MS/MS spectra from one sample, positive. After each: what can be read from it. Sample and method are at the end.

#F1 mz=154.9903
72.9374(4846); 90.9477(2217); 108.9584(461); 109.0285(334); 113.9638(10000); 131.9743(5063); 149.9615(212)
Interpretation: Likely inorganic or metal-containing ion. Estimated probability 0.80. Observed at 0.8 min.

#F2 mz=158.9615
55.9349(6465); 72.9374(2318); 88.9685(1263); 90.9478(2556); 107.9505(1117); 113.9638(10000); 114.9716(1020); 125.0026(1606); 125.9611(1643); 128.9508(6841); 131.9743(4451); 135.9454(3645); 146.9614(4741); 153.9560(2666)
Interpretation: Likely inorganic or metal-containing ion. Estimated probability 0.80. Observed at 0.8 min.

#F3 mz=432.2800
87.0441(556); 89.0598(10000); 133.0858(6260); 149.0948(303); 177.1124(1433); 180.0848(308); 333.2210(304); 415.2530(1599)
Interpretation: Likely Nonaethylene glycol, OCCOCCOCCOCCOCCOCCOCCOCCOCCO (C18H38O10, [M+NH4]+). Class: Organooxygen compounds. Estimated probability 0.88. Observed at 0.8 min.
Peak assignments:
415.2530 C18H39O10+ (loss of NH3)
177.1124 C8H17O4+ (*CCOCCOCCOCCO)
89.0598 C4H9O2+ (*CCOCCO)
87.0441 C4H7O2+
Candidates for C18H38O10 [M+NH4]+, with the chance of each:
Nonaethylene glycol, OCCOCCOCCOCCOCCOCCOCCOCCOCCO, p=0.88
none of these, p=0.12

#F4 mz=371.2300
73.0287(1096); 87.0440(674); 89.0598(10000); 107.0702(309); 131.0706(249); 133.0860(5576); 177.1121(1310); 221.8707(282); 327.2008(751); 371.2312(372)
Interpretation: Likely Octaethylene glycol, OCCOCCOCCOCCOCCOCCOCCOCCO or a close isomer (C16H34O9, [M+H]+). Estimated probability 0.77. Observed at 0.8 min.
Peak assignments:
371.2312 precursor
327.2008 C14H31O8+ (loss of C2H4O)
177.1121 C8H17O4+ (loss of C8H18O5)
89.0598 C4H9O2+
87.0440 C4H7O2+
73.0287 C3H5O2+
Candidates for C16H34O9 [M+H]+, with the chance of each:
Octaethylene glycol, OCCOCCOCCOCCOCCOCCOCCOCCO, p=0.46
none of these, p=0.54

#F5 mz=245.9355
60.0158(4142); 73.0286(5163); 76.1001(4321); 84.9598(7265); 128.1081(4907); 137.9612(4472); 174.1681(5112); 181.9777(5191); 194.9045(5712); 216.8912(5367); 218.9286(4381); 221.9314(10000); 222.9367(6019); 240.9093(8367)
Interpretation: Likely inorganic or metal-containing ion. Estimated probability 0.65. Observed at 0.9 min.

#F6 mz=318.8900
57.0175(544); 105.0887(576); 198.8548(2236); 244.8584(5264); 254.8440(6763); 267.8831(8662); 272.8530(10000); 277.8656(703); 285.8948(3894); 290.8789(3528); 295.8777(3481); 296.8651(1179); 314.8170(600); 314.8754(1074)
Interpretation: Likely inorganic or metal-containing ion. Estimated probability 0.80. Observed at 0.9 min.

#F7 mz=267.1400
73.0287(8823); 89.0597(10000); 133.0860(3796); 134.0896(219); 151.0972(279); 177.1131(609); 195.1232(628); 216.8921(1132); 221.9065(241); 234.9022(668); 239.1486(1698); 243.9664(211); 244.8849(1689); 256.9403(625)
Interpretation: Low-mass fragments fit 89.0597 C4H9O2+, 73.0287 C3H5O2+. Formula: undetermined. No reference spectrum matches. Observed at 0.9 min.

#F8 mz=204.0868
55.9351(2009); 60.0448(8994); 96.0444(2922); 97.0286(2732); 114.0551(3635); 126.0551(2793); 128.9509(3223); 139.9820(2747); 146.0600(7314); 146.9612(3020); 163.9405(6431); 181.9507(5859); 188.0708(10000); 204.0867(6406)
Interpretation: Best ion formula, uncertain: C8H14NO5+. Much of the strong signal is not assigned to this ion. Observed at 0.9 min.

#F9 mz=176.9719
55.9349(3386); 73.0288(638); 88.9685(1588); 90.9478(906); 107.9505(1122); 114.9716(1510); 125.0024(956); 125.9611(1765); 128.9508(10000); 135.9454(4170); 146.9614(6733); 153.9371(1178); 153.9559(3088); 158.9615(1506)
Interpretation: Likely inorganic or metal-containing ion. Estimated probability 0.80. Observed at 0.9 min.

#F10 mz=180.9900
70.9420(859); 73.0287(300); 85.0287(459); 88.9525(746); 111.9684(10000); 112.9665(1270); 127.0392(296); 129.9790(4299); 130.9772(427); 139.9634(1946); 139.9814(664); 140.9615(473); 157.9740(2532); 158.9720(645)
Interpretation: Likely inorganic or metal-containing ion. Estimated probability 0.80. Observed at 0.9 min.

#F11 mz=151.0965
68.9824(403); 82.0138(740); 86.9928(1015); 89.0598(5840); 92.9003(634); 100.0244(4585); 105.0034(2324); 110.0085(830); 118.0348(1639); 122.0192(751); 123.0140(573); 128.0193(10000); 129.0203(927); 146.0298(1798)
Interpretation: Ion C6H15O4+, likely [M+H]+ of C6H14O4; structure open. Much of the strong signal is not assigned to this ion. Observed at 0.9 min.

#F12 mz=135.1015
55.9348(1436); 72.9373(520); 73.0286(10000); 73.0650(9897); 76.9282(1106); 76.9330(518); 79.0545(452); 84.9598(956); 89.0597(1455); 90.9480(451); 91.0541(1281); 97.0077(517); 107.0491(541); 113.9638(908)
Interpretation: [M+H]+ of C6H14O3; best candidate, uncertain: 2-(2-Ethoxyethoxy)ethanol, CCOCCOCCO. Class: Organooxygen compounds. Estimated probability 0.60. Observed at 0.9 min.
Peak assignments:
89.0597 C4H9O2+ (loss of C2H6O)
73.0650 C4H9O+ (loss of C2H6O2)
73.0286 C3H5O2+ (loss of C3H10O)
Candidates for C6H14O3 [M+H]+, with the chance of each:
2-(2-Ethoxyethoxy)ethanol, CCOCCOCCO, p=0.60
none of these, p=0.40

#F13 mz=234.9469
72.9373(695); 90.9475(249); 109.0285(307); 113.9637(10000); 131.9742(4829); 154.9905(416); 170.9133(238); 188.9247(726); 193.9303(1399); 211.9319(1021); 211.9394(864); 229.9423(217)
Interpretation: Likely inorganic or metal-containing ion. Estimated probability 0.80. Observed at 0.9 min.

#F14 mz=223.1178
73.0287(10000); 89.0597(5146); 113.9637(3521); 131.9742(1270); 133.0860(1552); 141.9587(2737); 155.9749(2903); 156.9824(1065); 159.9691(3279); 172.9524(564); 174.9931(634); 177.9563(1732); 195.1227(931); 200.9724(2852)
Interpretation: [M+H]+ of C9H18O6; best candidate, uncertain: 2-[2-[2-(2-hydroxyethoxy)ethoxy]ethoxy]ethyl formate, O=COCCOCCOCCOCCO. Much of the strong signal is not assigned to this ion. Observed at 0.9 min.

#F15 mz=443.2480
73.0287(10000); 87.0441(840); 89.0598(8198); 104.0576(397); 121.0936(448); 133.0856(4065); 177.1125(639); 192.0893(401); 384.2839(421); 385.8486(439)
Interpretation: Ion C19H39O11+, likely [M+H]+ of C19H38O11; structure open. Estimated probability 0.76. Observed at 0.9 min.
Peak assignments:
177.1125 C8H17O4+
89.0598 C4H9O2+
87.0441 C4H7O2+
73.0287 C3H5O2+
Candidates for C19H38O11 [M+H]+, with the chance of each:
O=COCCOCCOCCOCCOCCOCCOCCOCCOCCO (in silico), p=0.17
O=C(O)CCOCCOCCOCCOCCOCCOCCOCCOCCO, p=0.05
none of these, p=0.78

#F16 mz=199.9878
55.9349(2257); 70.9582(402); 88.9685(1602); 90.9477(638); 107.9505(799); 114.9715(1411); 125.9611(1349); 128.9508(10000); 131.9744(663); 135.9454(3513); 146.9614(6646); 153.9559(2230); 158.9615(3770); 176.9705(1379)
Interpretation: Likely inorganic or metal-containing ion. Estimated probability 0.80. Observed at 0.9 min.

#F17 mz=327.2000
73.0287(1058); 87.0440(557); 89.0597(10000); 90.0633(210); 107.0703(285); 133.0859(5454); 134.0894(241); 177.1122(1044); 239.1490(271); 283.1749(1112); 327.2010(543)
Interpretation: Likely heptaethylene glycol, OCCOCCOCCOCCOCCOCCOCCO (C14H30O8, [M+H]+). Class: Organooxygen compounds. Estimated probability 0.74. Observed at 1.0 min.
Peak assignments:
327.2010 precursor
283.1749 C12H27O7+ (loss of C2H4O)
177.1122 C8H17O4+ (*CCOCCOCCOCCO)
89.0597 C4H9O2+ (*CCOCCO)
87.0440 C4H7O2+
73.0287 C3H5O2+
Candidates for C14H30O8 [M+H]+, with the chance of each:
heptaethylene glycol, OCCOCCOCCOCCOCCOCCOCCO, p=0.74
none of these, p=0.26

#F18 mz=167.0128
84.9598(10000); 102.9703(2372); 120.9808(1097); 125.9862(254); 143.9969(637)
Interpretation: Likely inorganic or metal-containing ion. Estimated probability 0.80. Observed at 1.0 min.

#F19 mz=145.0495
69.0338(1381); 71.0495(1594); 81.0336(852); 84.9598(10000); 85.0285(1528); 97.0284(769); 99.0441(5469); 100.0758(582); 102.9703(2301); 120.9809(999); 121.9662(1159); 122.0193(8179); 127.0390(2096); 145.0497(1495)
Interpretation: Best ion formula, uncertain: C6H9O4+. Much of the strong signal is not assigned to this ion. Observed at 1.0 min.

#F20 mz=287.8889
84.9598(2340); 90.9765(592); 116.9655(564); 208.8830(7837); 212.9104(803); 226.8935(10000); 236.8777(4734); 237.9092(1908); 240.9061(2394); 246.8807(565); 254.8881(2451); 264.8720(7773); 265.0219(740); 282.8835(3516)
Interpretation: Likely inorganic or metal-containing ion. Estimated probability 0.80. Observed at 1.0 min.

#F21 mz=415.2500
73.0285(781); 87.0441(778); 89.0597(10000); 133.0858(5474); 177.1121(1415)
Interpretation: Low-mass fragments fit 89.0597 C4H9O2+, 87.0441 C4H7O2+, 73.0285 C3H5O2+. Candidate ion formulas, none certain: C22H39O5S+ (80% of fragment height). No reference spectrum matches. Observed at 1.0 min.

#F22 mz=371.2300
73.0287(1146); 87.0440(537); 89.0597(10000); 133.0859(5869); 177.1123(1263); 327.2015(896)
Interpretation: Likely Octaethylene glycol, OCCOCCOCCOCCOCCOCCOCCOCCO or a close isomer (C16H34O9, [M+H]+). Estimated probability 0.77. Observed at 1.0 min.
Peak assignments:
327.2015 C14H31O8+ (loss of C2H4O)
177.1123 C8H17O4+ (loss of C8H18O5)
89.0597 C4H9O2+
87.0440 C4H7O2+
73.0287 C3H5O2+
Candidates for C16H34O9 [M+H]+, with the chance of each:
Octaethylene glycol, OCCOCCOCCOCCOCCOCCOCCOCCO, p=0.46
none of these, p=0.54

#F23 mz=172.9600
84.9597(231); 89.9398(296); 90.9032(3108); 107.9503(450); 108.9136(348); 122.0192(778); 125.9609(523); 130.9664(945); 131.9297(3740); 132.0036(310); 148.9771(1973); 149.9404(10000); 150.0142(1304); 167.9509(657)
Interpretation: Likely inorganic or metal-containing ion. Estimated probability 0.80. Observed at 1.0 min.

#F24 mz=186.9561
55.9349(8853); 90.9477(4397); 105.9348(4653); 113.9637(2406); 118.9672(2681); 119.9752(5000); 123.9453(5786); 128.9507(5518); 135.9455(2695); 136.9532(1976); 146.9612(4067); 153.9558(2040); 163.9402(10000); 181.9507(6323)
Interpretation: Likely inorganic or metal-containing ion. Estimated probability 0.80. Observed at 1.1 min.

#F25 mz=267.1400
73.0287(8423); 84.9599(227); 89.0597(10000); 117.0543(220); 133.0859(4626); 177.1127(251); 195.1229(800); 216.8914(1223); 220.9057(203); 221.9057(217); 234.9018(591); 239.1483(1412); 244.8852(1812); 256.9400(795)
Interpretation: Low-mass fragments fit 89.0597 C4H9O2+, 73.0287 C3H5O2+. Formula: undetermined. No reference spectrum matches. Observed at 1.1 min.

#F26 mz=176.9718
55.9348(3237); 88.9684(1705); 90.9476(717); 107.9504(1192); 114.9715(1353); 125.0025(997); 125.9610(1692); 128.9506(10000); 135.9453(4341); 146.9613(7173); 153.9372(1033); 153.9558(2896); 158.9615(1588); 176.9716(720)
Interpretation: Likely inorganic or metal-containing ion. Estimated probability 0.80. Observed at 1.1 min.

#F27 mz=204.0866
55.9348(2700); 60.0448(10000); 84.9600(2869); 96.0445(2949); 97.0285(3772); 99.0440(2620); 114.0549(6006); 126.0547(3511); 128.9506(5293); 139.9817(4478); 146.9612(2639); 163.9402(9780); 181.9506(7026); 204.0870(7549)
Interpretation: The ion is C8H14NO5+. Much of the strong signal is not assigned to this ion. Observed at 1.1 min.

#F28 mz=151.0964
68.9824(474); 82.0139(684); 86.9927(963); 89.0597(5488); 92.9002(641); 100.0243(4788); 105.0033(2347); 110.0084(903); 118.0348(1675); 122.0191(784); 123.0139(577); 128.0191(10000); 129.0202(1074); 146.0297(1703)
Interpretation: The ion is C6H15O4+. Much of the strong signal is not assigned to this ion. Observed at 1.1 min.

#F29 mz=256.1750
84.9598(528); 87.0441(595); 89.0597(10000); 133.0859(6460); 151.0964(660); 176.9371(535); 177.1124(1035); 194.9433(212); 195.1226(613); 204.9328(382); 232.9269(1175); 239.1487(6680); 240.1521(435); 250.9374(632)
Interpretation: Likely pentaethylene glycol, OCCOCCOCCOCCOCCO (C10H22O6, [M+NH4]+). Class: Organooxygen compounds. Estimated probability 0.90. Observed at 1.1 min.
Peak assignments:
239.1487 C10H23O6+ (loss of NH3)
195.1226 C8H19O5+ (*OCCOCCOCCOCCO)
177.1124 C8H17O4+ (*CCOCCOCCOCCO)
151.0964 C6H15O4+ (*OCCOCCOCCO)
89.0597 C4H9O2+ (*CCOCCO)
87.0441 C4H7O2+ (loss of C6H19NO4)
Candidates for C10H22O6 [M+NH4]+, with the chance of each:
pentaethylene glycol, OCCOCCOCCOCCOCCO, p=0.90
none of these, p=0.10

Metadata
Source given for the study: environmental samples
Acquired on: Q Exactive
Preparation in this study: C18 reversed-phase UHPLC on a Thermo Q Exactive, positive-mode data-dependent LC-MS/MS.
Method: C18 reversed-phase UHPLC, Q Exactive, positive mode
Dataset: EMP 500 Metabolomics
MassIVE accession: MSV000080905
